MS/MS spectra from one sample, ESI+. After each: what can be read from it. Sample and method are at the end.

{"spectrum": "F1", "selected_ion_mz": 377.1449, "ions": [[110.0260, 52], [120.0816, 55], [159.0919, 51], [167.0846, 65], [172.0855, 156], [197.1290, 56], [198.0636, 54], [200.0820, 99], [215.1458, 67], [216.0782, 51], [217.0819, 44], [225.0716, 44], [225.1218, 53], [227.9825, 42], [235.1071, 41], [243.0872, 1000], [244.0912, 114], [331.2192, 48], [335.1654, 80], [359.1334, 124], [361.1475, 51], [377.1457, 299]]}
[M+H]+ of C17H20N4O6, probably Riboflavin, Cc1cc2nc3c(=O)[nH]c(=O)nc-3n(CC(O)C(O)C(O)CO)c2cc1C. Retention 3.2 min.
Peak assignments: 120.0816 C8H10N+; 159.0919 C10H11N2+; 167.0846 C13H11+; 172.0855 C10H10N3+; 197.1290 C10H17N2O2+; 200.0820 C11H10N3O+; 216.0782 C11H10N3O2+; 217.0819 C8H13N2O5+; 235.1071 C12H15N2O3+; 359.1334 C17H19N4O5+; 377.1457 precursor
Candidates for C17H20N4O6 [M+H]+, with the chance of each: Riboflavin, Cc1cc2nc3c(=O)[nH]c(=O)nc-3n(CC(O)C(O)C(O)CO)c2cc1C 0.74; Cc1cc2nc(-c3nnco3)c(=O)n(CC(O)C(O)C(O)CO)c2cc1C 0.07; Cc1cc2nc3[nH]c(=O)n(CC(O)C(O)C(O)CO)c(=O)c3nc2cc1C 0.05; Cc1cccc2c1nc1c(=O)n(C)c(=O)nc-1n2CC(O)C(O)C(O)CO 0.05; other 0.09

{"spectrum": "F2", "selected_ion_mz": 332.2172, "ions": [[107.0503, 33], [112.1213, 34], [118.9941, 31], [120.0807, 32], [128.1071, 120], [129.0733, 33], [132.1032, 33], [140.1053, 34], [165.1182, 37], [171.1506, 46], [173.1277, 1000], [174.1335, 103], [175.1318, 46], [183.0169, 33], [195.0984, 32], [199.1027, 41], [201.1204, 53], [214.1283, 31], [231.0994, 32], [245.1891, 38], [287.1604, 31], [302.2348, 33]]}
C15H30N3O5+; most likely C15H29N3O5 as [M+H]+. No structure assigned. This scan alone may not settle the call. Retention 3.3 min.
Peak assignments: 128.1071 C7H14NO+; 171.1506 C9H19N2O+; 173.1277 C8H17N2O2+

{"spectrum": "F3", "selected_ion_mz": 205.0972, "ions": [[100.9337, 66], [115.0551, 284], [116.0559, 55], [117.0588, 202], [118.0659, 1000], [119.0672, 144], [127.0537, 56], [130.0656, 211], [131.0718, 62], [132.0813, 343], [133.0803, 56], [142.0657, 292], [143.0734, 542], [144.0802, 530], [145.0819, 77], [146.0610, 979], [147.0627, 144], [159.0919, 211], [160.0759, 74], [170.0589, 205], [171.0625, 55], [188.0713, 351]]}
[M+H]+ of C11H12N2O2, probably Tryptophan, NC(Cc1c[nH]c2ccccc12)C(=O)O. Retention 0.9 min.
Peak assignments: 115.0551 C9H7+; 118.0659 C8H8N+ from *c1c[nH]c2ccccc12; 127.0537 C10H7+; 130.0656 C9H8N+ indolylmethyl (quinolinium); 132.0813 C9H10N+ from *Cc1c[nH]c2ccccc12; 142.0657 C10H8N+; 144.0802 C10H10N+; 146.0610 C9H8NO+; 159.0919 C10H11N2+ tryptophan immonium; 160.0759 C10H10NO+; 170.0589 C11H8NO+; 188.0713 C11H10NO2+
Candidates for C11H12N2O2 [M+H]+, with the chance of each: Tryptophan, NC(Cc1c[nH]c2ccccc12)C(=O)O 0.71; other 0.29

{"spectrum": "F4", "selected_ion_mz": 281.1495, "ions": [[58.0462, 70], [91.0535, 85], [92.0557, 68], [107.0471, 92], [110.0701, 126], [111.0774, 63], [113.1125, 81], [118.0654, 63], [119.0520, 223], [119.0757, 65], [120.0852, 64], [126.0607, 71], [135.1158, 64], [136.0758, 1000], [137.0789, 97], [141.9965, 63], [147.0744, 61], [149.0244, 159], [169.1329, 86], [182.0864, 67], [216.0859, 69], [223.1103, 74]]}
C14H21N2O4+; most likely C14H20N2O4 as [M+H]+. No structure assigned. Retention 0.7 min.
Peak assignments: 91.0535 C7H7+; 107.0471 C2H7N2O3+; 118.0654 C8H8N+; 135.1158 C10H15+; 136.0758 C8H10NO+; 149.0244 C8H5O3+; 169.1329 C9H17N2O+; 223.1103 C11H15N2O3+

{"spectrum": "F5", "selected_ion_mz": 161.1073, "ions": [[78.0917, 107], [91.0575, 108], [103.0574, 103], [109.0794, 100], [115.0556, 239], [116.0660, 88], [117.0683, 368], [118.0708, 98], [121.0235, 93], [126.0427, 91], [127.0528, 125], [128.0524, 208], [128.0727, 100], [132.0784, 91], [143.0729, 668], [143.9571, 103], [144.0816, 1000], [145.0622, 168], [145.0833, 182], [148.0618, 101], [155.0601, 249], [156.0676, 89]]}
[M+H]+ of C10H12N2, probably Tryptamine, NCCc1c[nH]c2ccccc12. Retention 1.4 min.
Peak assignments: 115.0556 C9H7+; 117.0683 C9H9+; 144.0816 C10H10N+
Candidates for C10H12N2 [M+H]+, with the chance of each: Tryptamine, NCCc1c[nH]c2ccccc12 0.79; other 0.21

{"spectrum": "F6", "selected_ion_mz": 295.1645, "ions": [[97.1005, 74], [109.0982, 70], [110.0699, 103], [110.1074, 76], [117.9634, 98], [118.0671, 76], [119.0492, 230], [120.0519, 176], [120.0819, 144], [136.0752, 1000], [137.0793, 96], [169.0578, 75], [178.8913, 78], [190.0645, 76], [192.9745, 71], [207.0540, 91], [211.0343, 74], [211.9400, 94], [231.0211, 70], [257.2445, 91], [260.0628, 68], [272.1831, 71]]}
Best ion formula, uncertain: C15H23N2O4+. Retention 2.3 min.
Peak assignments: 97.1005 C7H13+; 118.0671 C8H8N+; 119.0492 C8H7O+; 120.0819 C8H10N+; 136.0752 C8H10NO+

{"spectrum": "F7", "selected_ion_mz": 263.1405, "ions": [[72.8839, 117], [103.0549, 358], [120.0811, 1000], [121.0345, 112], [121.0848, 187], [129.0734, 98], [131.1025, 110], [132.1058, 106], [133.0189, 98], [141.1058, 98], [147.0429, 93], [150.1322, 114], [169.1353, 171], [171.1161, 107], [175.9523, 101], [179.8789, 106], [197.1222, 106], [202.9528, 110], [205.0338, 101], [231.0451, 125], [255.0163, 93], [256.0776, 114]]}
Best ion formula, uncertain: C14H19N2O3+. Retention 1.4 min.

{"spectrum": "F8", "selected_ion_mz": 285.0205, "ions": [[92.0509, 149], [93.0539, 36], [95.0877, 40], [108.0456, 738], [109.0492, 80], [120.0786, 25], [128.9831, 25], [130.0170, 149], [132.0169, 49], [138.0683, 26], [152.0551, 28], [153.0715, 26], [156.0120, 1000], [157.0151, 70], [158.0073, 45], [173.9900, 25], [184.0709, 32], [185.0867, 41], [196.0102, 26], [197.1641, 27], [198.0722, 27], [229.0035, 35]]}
[M+H]+ of C10H9ClN4O2S, probably Sulfachloropyridazine, Nc1ccc(S(=O)(=O)Nc2ccc(Cl)nn2)cc1. Likely class: Benzene and substituted derivatives. Retention 3.5 min.
Peak assignments: 92.0509 C6H6N+ from *c1ccc(N)cc1; 108.0456 C6H6NO+; 130.0170 C4H5ClN3+ from *Nc1ccc(Cl)nn1; 156.0120 C6H6NO2S+ from *S(=O)(=O)c1ccc(N)cc1
Candidates for C10H9ClN4O2S [M+H]+, with the chance of each: Sulfachloropyridazine, Nc1ccc(S(=O)(=O)Nc2ccc(Cl)nn2)cc1 0.87; Sulfaclozine, Nc1ccc(S(=O)(=O)Nc2cncc(Cl)n2)cc1 0.04; other 0.09

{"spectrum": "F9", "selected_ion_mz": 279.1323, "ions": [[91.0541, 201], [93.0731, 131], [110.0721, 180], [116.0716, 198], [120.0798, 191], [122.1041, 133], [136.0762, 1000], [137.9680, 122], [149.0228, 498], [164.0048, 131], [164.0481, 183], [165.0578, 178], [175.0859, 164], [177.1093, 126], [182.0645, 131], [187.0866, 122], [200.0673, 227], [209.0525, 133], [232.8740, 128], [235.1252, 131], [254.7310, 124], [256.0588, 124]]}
Best ion formula, uncertain: C14H19N2O4+. This scan alone may not settle the call. Retention 0.9 min.

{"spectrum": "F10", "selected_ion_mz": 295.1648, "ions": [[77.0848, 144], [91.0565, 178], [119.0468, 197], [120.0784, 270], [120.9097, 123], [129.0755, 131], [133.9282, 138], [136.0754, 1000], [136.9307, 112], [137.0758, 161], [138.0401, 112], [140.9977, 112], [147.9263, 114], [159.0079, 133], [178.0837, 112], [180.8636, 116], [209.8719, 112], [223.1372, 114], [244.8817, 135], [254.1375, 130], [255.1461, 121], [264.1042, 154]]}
Best ion formula, uncertain: C15H23N2O4+. Much of the strong signal is not assigned to this ion. Retention 1.7 min.

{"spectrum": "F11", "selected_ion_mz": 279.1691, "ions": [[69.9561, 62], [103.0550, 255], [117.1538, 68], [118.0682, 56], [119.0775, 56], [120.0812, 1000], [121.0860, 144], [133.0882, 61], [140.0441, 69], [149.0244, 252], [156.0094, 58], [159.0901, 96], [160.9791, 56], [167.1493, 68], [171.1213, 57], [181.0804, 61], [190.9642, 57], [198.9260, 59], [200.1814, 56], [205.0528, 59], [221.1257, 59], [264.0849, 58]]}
C15H23N2O3+; most likely C15H22N2O3 as [M+H]+. No structure assigned. Likely class: Carboxylic acids and derivatives. Retention 3.0 min.
Peak assignments: 103.0550 C8H7+; 120.0812 C8H10N+; 149.0244 C8H5O3+; 159.0901 C10H11N2+

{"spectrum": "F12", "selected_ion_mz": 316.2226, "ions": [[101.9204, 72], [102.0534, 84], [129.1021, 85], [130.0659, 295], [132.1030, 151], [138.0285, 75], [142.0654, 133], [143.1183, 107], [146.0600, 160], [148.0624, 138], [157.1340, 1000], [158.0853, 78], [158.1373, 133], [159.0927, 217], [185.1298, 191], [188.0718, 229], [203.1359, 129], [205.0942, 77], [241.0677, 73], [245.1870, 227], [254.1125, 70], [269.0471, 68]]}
Best ion formula, uncertain: C15H30N3O4+. This scan alone may not settle the call. Retention 3.5 min.
Peak assignments: 102.0534 C4H8NO2+; 129.1021 C6H13N2O+; 130.0659 C9H8N+; 132.1030 C6H14NO2+; 138.0285 C5H4N3O2+; 142.0654 C10H8N+; 143.1183 C7H15N2O+; 146.0600 C9H8NO+; 157.1340 C8H17N2O+; 159.0927 C10H11N2+; 185.1298 C9H17N2O2+; 245.1870 C12H25N2O3+
Candidates for C15H29N3O4 [M+H]+, with the chance of each: Ala-Ile-Ile, CCC(C)C(NC(=O)C(NC(=O)C(C)N)C(C)CC)C(=O)O 0.09; Leu-Ala-Leu, CC(C)CC(N)C(=O)NC(C)C(=O)NC(CC(C)C)C(=O)O 0.08; Ala-Leu-Leu, CC(C)CC(NC(=O)C(CC(C)C)NC(=O)C(C)N)C(=O)O 0.08; Ala-Leu-Ile, CCC(C)C(NC(=O)C(CC(C)C)NC(=O)C(C)N)C(=O)O 0.06; Ala-Ile-Leu, CCC(C)C(NC(=O)C(C)N)C(=O)NC(CC(C)C)C(=O)O 0.05; other 0.64

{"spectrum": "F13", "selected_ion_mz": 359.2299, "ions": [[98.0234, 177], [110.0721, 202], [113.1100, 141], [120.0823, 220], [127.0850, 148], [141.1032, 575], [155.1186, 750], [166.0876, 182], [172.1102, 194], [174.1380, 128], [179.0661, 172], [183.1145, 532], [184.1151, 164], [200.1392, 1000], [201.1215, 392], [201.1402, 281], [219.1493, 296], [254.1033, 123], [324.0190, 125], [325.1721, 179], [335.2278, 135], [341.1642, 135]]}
C16H31N4O5+; most likely C16H30N4O5 as [M+H]+. No structure assigned. This scan alone may not settle the call. Retention 3.4 min.
Peak assignments: 98.0234 C4H4NO2+; 110.0721 C5H8N3+; 120.0823 C8H10N+; 127.0850 C6H11N2O+; 141.1032 C7H13N2O+; 155.1186 C8H15N2O+; 166.0876 C9H12NO2+; 179.0661 C5H11N2O5+; 183.1145 C9H15N2O2+; 200.1392 C9H18N3O2+; 201.1215 C9H17N2O3+; 219.1493 C13H19N2O+

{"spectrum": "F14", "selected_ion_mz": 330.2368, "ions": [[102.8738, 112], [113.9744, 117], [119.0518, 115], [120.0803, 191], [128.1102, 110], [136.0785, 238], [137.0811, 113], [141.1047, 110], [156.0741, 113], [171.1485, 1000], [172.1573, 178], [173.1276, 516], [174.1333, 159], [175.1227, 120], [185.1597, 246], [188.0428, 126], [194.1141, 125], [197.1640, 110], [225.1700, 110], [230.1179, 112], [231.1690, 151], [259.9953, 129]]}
Best ion formula, uncertain: C16H32N3O4+. This scan alone may not settle the call. Retention 3.1 min.
Peak assignments: 120.0803 C8H10N+; 171.1485 C9H19N2O+; 173.1276 C8H17N2O2+; 175.1227 C11H15N2+; 194.1141 C6H16N3O4+; 197.1640 C11H21N2O+; 231.1690 C11H23N2O3+
Candidates for C16H31N3O4 [M+H]+, with the chance of each: Val-Val-Ile, CCC(C)C(NC(=O)C(NC(=O)C(N)C(C)C)C(C)C)C(=O)O 0.14; other 0.86

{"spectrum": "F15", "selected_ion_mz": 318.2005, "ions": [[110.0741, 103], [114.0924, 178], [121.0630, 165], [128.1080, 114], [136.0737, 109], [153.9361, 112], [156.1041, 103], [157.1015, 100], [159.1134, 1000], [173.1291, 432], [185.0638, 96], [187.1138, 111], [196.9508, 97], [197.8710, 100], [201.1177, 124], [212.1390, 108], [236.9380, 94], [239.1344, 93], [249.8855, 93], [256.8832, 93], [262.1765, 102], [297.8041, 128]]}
Best ion formula, uncertain: C14H28N3O5+. This scan alone may not settle the call. Retention 2.4 min.
Peak assignments: 114.0924 C6H12NO+; 128.1080 C7H14NO+; 157.1015 C12H13+; 159.1134 C7H15N2O2+; 173.1291 C8H17N2O2+; 187.1138 C13H15O+; 212.1390 C10H18N3O2+; 262.1765 C11H24N3O4+

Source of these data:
Source: Homo sapiens
Mass spectrometer: maXis
Study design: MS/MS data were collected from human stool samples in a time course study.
Material: stool
Method: maXis instrument, MS/MS
Data set: Human Stool Study from Human Stool
Keywords: Human, Time Course, Stool
MassIVE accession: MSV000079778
